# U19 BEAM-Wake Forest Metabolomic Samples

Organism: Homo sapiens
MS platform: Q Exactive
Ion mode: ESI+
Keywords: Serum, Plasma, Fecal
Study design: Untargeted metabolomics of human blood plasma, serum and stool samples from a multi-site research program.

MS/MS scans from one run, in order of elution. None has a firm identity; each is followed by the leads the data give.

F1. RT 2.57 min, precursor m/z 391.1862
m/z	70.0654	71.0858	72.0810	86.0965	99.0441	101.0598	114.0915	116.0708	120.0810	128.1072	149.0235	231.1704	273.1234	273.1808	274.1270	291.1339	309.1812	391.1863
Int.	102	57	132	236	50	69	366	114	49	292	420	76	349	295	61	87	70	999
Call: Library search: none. Tentative formulas, best first: C20H27N2O6+ (score 0.69, explains 97%). Under C20H27N2O6+: main product ions: 309.1812 C16H25N2O4+, 291.1339 C15H19N2O4+, 273.1234 C15H17N2O3+, 149.0235 C8H5O3+, 128.1072 C7H14NO+, 120.0810 C8H10N+, 116.0708 C5H10NO2+, 114.0915 C6H12NO+, 101.0598 C5H9O2+, 99.0441 C5H7O2+, 86.0965 C5H12N+, 72.0810 C4H10N+, 71.0858 C5H11+, 70.0654 C4H8N+.

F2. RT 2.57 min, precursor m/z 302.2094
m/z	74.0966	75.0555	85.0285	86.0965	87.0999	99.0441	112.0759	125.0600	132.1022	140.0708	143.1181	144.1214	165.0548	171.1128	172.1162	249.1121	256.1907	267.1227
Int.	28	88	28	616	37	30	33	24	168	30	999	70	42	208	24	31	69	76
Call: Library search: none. Formula: undetermined. By mass alone: 171.1128 C8H15N2O2+, 143.1181 C7H15N2O+, 132.1022 C6H14NO2+, 86.0965 C5H12N+, 75.0555 C2H7N2O+.

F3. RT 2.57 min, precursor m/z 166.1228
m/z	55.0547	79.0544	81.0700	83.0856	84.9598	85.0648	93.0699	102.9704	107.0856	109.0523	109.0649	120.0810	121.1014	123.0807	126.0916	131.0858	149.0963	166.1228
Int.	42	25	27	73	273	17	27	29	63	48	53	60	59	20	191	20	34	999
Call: Ion formula C10H16NO+; adduct and structure open.
Peak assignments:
- 166.1228: precursor
- 149.0963: C10H13O+
- 131.0858: C10H11+
- 126.0916: C7H12NO+
- 123.0807: C8H11O+
- 121.1014: C9H13+
- 120.0810: C8H10N+
- 109.0649: C7H9O+
- 109.0523: C6H7NO+•
- 107.0856: C8H11+
- 93.0699: C7H9+
- 85.0648: C5H9O+
- 83.0856: C6H11+
- 81.0700: C6H9+
- 79.0544: C6H7+
- 55.0547: C4H7+
